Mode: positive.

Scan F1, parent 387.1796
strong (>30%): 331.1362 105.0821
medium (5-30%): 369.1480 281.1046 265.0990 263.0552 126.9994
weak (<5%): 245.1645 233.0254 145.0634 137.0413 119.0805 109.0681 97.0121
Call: Ion formula probably C22H27O6+. A better scan would help confirm this. Retention time: 7.7 min.

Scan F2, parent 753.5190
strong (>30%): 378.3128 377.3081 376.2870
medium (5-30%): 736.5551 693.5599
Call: Formula candidates: C48H69N2O5+ (76% of fragment height). Retention time: 7.7 min.

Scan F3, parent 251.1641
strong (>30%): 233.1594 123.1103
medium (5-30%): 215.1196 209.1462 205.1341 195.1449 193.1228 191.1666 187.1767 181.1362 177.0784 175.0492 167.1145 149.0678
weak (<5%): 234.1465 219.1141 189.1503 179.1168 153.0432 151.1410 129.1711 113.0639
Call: Ion formula C15H23O3+; adduct and structure open. A better scan would help confirm this. Much of the strong signal is not assigned to this ion. Retention time: 7.1 min.

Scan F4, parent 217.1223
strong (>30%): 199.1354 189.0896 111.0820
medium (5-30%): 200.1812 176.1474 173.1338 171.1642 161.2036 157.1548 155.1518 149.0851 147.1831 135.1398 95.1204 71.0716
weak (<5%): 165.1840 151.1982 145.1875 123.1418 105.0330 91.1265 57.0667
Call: Ion formula C14H17O2+; adduct and structure open. A better scan would help confirm this. Much of the strong signal is not assigned to this ion. Retention time: 7.4 min.

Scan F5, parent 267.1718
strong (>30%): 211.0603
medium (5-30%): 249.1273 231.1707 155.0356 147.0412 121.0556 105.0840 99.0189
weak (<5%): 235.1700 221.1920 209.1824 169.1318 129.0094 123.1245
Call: Ion formula probably C12H28O4P+. A better scan would help confirm this. Much of the strong signal is not assigned to this ion. Retention time: 7.4 min.

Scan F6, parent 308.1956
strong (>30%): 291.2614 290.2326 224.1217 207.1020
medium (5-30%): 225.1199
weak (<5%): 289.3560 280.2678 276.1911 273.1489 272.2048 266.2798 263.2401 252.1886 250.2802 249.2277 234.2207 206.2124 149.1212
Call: Ion formula C16H26N3O3+; adduct and structure open. A better scan would help confirm this. Retention time: 7.3 min.

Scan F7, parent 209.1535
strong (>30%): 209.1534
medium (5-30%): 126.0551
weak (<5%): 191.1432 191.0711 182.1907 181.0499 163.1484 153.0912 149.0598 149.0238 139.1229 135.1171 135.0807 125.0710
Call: Likely formula C13H20O2 ([M+H]+, ion C13H21O2+). Retention time: 7.6 min.

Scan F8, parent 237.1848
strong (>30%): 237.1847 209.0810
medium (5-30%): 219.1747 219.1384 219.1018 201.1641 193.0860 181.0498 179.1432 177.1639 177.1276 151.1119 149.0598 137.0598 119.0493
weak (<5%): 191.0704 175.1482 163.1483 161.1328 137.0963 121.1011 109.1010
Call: Likely formula C15H24O2 ([M+H]+, ion C15H25O2+). Retention time: 7.5 min.

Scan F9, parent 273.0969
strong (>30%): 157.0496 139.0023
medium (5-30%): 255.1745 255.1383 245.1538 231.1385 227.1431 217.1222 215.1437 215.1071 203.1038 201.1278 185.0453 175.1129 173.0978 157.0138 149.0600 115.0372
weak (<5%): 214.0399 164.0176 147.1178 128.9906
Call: Fragments with one fitting formula: 157.0496 C7H9O4+. Formula candidates: C12H17O7+ (30% of fragment height). Retention time: 7.3 min.

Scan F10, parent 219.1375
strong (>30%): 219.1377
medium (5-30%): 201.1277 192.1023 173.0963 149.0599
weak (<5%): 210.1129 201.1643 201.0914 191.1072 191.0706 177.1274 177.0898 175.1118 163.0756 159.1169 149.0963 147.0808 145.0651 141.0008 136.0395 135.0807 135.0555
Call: Likely formula C14H18O2 ([M+H]+, ion C14H19O2+). Confidence 0.88. Retention time: 7.1 min.
Assigned peaks: 219.1377 C14H19O2+ precursor; 201.1277 C14H17O+ (H2O lost); 191.1072 C12H15O2+ (C2H4 lost); 177.1274 C12H17O+ (C2H2O lost); 175.1118 C12H15O+ (C2H4O lost); 173.0963 C12H13O+ (C2H6O lost); 163.0756 C10H11O2+ (C4H8 lost); 159.1169 C12H15+ (C2H4O2 lost); 149.0963 C10H13O+ (C4H6O lost); 149.0599 C9H9O2+ (C5H10 lost); 147.0808 C10H11O+ (C4H8O lost); 145.0651 C10H9O+ (C4H10O lost); 135.0807 C9H11O+ (C5H8O lost)

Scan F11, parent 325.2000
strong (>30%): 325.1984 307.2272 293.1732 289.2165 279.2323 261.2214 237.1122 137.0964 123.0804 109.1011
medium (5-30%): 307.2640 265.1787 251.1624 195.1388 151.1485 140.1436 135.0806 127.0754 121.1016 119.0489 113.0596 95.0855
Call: Precursor loses CH4O to 293.1732, C2H4O2 to 265.1787. Fragments with one fitting formula: 151.1485 C11H19+, 140.1436 C9H18N+, 137.0964 C9H13O+, 135.0806 C9H11O+, 127.0754 C7H11O2+, 123.0804 C8H11O+, 121.1016 C9H13+, 113.0596 C6H9O2+, 109.1011 C8H13+, 95.0855 C7H11+. Retention time: 7.0 min.

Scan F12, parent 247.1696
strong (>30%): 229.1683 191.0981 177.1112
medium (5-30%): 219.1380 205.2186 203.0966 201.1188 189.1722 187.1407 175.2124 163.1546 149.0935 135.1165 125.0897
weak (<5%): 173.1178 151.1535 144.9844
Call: Ion formula C16H23O2+; adduct and structure open. A better scan would help confirm this. Much of the strong signal is not assigned to this ion. Retention time: 7.3 min.

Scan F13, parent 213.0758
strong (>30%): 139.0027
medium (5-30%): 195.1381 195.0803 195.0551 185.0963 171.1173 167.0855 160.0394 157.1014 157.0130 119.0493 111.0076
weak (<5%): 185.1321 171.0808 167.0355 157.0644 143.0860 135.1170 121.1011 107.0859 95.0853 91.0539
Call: Fragments with one fitting formula: 157.0130 C6H5O5+, 111.0076 C5H3O3+. Formula candidates: C10H13O5+ (44% of fragment height). Retention time: 7.3 min.

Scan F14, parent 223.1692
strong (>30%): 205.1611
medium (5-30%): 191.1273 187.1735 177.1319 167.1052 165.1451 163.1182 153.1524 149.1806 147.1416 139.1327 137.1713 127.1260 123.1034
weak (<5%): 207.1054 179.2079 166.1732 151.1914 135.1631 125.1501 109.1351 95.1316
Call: Ion formula probably C14H23O2+. Retention time: 7.2 min.

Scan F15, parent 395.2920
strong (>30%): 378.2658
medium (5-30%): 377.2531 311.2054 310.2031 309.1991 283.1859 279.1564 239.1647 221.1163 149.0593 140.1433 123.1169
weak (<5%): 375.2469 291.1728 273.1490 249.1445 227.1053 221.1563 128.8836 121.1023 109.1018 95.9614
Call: Precursor loses NH3 to 378.2658. Fragments with one fitting formula: 140.1433 C9H18N+, 123.1169 C9H15+. Retention time: 7.7 min.

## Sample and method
Species: Homo sapiens
Mass spectrometer: LTQ Orbitrap Velos
Extract: MPLEx chloroform phase (lipids)
Treatment: mock infection
Material: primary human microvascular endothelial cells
Time: 24 h
Method: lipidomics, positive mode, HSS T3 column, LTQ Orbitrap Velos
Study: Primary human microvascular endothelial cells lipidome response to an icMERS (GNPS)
